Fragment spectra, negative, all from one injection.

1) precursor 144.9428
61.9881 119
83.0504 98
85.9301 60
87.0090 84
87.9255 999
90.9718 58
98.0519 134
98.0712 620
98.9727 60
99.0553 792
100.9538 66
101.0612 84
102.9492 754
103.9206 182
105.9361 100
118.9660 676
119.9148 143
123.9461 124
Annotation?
Likely inorganic or metal-containing ion. The spectrum may be mixed. RT = 7.0 min Energy setting: 40.

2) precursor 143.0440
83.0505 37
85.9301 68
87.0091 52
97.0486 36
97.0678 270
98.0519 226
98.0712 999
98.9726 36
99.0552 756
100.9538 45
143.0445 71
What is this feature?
Mass differences fit CO2 to 99.0552. The spectrum may be mixed. RT = 7.0 min Energy setting: 40.

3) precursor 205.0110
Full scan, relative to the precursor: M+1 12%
57.9754 114
71.8795 43
73.0295 46
93.0352 562 C6H5O- (C2HNaO4 lost)
99.9265 92
102.9297 224
118.9237 115
137.0240 999 C7H5O3- (CHNaO2 lost)
148.1867 51
156.9538 46
158.9509 422
161.0445 63
Which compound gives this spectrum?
Ion C8H6NaO5-, likely [M-H+HCOONa]- of C7H6O3; structure open. This ion alone may not settle the call. RT = 7.1 min Energy setting: 40.

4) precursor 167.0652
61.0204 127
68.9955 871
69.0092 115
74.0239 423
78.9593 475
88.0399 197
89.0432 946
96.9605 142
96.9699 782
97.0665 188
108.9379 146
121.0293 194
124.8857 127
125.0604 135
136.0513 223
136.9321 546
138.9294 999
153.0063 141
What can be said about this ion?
Unknown. The spectrum may be mixed. RT = 7.1 min Energy setting: 40.

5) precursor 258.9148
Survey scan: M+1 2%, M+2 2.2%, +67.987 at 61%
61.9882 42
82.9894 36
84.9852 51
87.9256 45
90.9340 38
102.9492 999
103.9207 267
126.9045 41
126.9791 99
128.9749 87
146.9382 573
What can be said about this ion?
Likely inorganic or metal-containing ion. RT = 7.1 min Energy setting: 40.

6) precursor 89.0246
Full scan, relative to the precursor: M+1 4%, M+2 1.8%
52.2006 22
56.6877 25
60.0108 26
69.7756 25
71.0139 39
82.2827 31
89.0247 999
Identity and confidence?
Ion C3H5O3-, likely [M-H]- of C3H6O3; structure open. RT = 7.2 min Energy setting: 40.

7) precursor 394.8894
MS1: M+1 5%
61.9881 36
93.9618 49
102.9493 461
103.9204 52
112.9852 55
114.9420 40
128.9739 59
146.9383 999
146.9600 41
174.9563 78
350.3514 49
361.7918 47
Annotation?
Likely inorganic or metal-containing ion. RT = 7.3 min Energy setting: 40.

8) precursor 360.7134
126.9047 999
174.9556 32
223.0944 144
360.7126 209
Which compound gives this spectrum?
Likely inorganic or metal-containing ion. RT = 7.3 min Energy setting: 40.

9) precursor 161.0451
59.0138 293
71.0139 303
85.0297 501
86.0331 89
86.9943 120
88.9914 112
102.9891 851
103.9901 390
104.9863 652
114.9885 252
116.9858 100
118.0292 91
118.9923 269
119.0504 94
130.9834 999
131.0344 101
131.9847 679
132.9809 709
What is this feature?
Unassigned. The spectrum may be mixed. RT = 7.4 min Energy setting: 40.

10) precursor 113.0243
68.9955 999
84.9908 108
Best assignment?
Best ion formula, uncertain: C5H5O3-. Much of the strong signal is not assigned to this ion. The spectrum may be mixed. RT = 7.4 min Energy setting: 40.

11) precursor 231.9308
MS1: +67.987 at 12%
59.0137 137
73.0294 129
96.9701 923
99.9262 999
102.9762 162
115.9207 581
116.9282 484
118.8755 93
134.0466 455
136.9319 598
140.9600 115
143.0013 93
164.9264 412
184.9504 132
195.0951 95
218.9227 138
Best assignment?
Likely inorganic or metal-containing ion. RT = 7.4 min Energy setting: 40.

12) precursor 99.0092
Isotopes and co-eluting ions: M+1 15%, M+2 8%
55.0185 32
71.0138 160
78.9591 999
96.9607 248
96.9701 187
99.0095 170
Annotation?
Likely inorganic or metal-containing ion. RT = 7.4 min Energy setting: 40.

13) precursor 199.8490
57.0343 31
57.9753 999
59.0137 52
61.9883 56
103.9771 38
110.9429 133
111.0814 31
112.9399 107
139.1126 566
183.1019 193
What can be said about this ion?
No annotation. The spectrum may be mixed. RT = 7.4 min Energy setting: 40.

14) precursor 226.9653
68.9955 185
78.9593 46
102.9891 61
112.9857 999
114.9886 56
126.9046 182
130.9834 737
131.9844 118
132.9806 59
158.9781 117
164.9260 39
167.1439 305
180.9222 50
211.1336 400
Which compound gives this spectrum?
Likely inorganic or metal-containing ion. The spectrum may be mixed. RT = 7.6 min Energy setting: 40.

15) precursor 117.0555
59.0135 852 C2H3O2- (C3H6O lost)
71.0503 588 C4H7O- (CH2O2 lost)
72.0454 245
73.0293 999 C3H5O2- (C2H4O lost)
74.0247 168
89.0104 98
89.0431 135
90.9719 148
91.1103 116
98.0254 676
99.9263 437
117.0556 269 C5H9O3- precursor
Annotation?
Ion formula C5H9O3-; adduct and structure open. This scan alone may not settle the call. The spectrum may be mixed. RT = 7.6 min Energy setting: 40.

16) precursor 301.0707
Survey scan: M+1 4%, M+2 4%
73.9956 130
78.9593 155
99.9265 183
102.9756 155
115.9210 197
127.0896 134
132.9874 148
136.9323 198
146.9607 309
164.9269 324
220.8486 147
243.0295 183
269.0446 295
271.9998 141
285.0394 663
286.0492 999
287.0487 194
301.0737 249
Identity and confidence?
Best ion formula, uncertain: C16H13O6-. Much of the strong signal is not assigned to this ion. RT = 7.6 min Energy setting: 40.

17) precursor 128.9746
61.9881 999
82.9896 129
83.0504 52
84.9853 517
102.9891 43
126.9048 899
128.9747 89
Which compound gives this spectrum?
Mass differences fit CO2 to 84.9853. The spectrum may be mixed. RT = 7.6 min Energy setting: 40.

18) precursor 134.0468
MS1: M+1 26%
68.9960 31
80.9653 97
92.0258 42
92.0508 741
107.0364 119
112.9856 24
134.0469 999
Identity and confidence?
Mass differences fit HCN to 107.0364. RT = 7.6 min Energy setting: 40.

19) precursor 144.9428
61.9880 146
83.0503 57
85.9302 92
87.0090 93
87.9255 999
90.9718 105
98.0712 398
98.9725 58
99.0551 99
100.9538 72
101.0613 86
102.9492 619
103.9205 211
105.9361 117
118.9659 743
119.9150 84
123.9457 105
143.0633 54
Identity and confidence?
Likely inorganic or metal-containing ion. The spectrum may be mixed. RT = 7.7 min Energy setting: 40.

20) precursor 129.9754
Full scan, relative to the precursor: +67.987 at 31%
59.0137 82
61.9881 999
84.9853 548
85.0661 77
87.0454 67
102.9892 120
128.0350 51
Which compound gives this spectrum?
Unknown. RT = 7.7 min Energy setting: 40.

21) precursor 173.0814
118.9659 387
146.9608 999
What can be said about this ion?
Best ion formula, uncertain: C8H13O4-. Much of the strong signal is not assigned to this ion. The spectrum may be mixed. RT = 7.7 min Energy setting: 40.

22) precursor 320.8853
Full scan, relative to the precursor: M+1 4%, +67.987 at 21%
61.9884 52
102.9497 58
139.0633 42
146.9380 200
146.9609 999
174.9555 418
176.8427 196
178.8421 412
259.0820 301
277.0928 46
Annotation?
Likely inorganic or metal-containing ion. RT = 7.7 min Energy setting: 40.

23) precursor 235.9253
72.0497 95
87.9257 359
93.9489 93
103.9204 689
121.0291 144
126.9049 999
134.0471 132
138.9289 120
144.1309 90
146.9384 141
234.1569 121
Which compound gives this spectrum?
Likely inorganic or metal-containing ion. RT = 7.8 min Energy setting: 40.

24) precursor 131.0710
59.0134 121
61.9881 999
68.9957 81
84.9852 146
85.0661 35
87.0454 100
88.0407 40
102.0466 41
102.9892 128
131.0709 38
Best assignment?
Ion formula C6H11O3-; adduct and structure open. Much of the strong signal is not assigned to this ion. The spectrum may be mixed. RT = 7.8 min Energy setting: 40.

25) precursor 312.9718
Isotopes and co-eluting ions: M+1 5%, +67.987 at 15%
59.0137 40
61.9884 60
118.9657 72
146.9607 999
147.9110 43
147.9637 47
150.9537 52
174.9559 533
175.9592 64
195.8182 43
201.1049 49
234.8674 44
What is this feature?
Likely inorganic or metal-containing ion. RT = 7.9 min Energy setting: 40.

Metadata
Source: Caenorhabditis elegans
Run details: treatment: heat shock; fraction: 4.5-5 min; method: negative mode; fractionation: fraction 4.5-5 min
Project: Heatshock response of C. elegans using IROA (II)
